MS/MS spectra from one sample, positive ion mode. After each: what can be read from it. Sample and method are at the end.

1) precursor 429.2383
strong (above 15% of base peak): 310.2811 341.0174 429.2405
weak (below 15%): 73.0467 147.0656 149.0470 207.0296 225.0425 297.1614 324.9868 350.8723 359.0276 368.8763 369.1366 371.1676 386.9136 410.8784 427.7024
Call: Likely siloxane background ion. Confidence 0.95. Eluted at 9.5 min.

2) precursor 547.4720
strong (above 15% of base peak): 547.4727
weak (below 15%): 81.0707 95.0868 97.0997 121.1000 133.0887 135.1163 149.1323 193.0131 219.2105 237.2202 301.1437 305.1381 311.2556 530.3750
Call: Best ion formula, uncertain: C35H63O4+. Class: Glycerolipids. Confidence 0.85. Eluted at 10.0 min.
Assigned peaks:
81.0707 C6H9+
121.1000 C9H13+
135.1163 C10H15+
149.1323 C11H17+
219.2105 C16H27+
237.2202 C16H29O+
311.2556 C19H35O3+
547.4727 C35H63O4+ precursor

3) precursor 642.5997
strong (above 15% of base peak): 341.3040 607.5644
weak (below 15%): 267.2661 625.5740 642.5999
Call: Best ion formula, uncertain: C39H80NO5+. Eluted at 8.9 min.
Assigned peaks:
341.3040 C21H41O3+
607.5644 C39H75O4+
642.5999 C39H80NO5+ precursor

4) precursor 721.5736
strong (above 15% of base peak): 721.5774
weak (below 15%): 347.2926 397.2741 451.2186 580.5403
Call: [M+Na]+ of C45H78O5; a weak lead is CCCCCCCCCC=CCCCCCCCCCC(=O)OC1CCC2(C)C(CCC3C2CC(O)C2(C)C(C(C)CCC(=O)O)CCC32)C1 or something close to it. Confidence 0.67. Eluted at 9.1 min.
Ranked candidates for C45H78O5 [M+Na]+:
0.67 CCCCCCCCCC=CCCCCCCCCCC(=O)OC1CCC2(C)C(CCC3C2CC(O)C2(C)C(C(C)CCC(=O)O)CCC32)C1
0.33 other
Assigned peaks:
397.2741 C26H37O3+
721.5774 C45H78NaO5+ precursor

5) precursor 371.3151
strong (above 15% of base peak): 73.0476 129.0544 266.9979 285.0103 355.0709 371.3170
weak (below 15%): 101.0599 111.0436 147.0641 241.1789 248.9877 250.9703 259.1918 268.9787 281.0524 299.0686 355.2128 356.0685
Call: Composition C22H43O4+; not identified further. Much of the strong signal is not assigned to this ion. Eluted at 9.5 min.

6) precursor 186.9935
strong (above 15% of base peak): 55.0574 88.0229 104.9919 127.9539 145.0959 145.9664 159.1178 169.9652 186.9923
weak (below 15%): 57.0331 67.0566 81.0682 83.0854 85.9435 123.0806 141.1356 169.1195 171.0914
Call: No confident match or formula. Eluted at 9.8 min.

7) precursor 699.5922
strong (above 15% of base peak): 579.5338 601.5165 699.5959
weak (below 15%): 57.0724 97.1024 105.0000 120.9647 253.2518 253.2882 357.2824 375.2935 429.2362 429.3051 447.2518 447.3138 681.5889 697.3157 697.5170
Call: Likely inorganic or metal-containing ion. Confidence 0.80. Eluted at 9.1 min.

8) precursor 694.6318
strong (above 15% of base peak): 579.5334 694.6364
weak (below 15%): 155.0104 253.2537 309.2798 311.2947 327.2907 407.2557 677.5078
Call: Best ion formula, uncertain: C43H84NO5+. Confidence 0.70. Eluted at 9.5 min.
Assigned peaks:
579.5334 C37H71O4+
694.6364 C43H84NO5+ precursor

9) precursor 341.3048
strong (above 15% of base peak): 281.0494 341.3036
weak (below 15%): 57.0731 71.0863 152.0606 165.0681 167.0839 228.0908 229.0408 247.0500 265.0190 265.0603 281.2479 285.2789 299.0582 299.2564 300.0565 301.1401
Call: Mass differences fit C3H6 to 299.2564. By mass alone: 71.0863 C5H11+. Eluted at 8.9 min.

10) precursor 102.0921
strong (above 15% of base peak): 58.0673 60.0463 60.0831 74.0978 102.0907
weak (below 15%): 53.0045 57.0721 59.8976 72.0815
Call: Best ion formula, uncertain: C5H12NO+. Eluted at 9.8 min.

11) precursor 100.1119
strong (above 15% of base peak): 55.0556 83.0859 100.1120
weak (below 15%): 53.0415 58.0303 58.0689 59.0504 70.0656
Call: Composition C6H14N+; not identified further. A better scan would help confirm this. Eluted at 9.7 min.

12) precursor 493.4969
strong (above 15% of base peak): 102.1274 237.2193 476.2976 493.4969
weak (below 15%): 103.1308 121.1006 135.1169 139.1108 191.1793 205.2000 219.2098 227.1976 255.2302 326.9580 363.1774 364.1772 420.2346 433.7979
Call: By mass alone: 135.1169 C10H15+, 121.1006 C9H13+, 102.1274 C6H16N+. Eluted at 9.5 min.

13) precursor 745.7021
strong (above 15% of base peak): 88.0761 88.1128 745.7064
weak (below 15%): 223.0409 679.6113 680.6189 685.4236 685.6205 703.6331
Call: By mass alone: 88.1128 C5H14N+, 88.0761 C4H10NO+. Ranked ion formulas (unconfirmed): C44H93N2O6+ 0.19. Eluted at 9.3 min.

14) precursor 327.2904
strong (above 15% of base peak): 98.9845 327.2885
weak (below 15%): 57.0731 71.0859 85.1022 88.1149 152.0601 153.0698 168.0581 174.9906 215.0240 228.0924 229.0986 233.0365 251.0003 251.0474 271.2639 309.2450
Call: By mass alone: 71.0859 C5H11+. Eluted at 8.4 min.

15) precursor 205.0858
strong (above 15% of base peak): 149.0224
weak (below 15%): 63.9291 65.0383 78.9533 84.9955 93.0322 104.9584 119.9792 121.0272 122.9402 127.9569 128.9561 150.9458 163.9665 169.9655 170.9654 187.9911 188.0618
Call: [M+H-H2O]+ of C12H14O4; probably Monobutyl phthalate, CCCCOC(=O)c1ccccc1C(=O)O or a near isomer. Class: Benzene and substituted derivatives. Confidence 0.83. Eluted at 9.5 min.
Ranked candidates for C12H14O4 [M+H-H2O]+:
0.41 Monobutyl phthalate, CCCCOC(=O)c1ccccc1C(=O)O
0.59 other
Assigned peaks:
121.0272 C7H5O2+
149.0224 C8H5O3+

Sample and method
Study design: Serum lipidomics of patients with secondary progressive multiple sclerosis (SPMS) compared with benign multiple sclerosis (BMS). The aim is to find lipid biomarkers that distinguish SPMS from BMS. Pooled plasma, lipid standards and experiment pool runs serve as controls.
Preparation in this study: Serum lipid extraction.
Run type: standard
Material: lipid standards
Method: LC-QTOF positive mode
Data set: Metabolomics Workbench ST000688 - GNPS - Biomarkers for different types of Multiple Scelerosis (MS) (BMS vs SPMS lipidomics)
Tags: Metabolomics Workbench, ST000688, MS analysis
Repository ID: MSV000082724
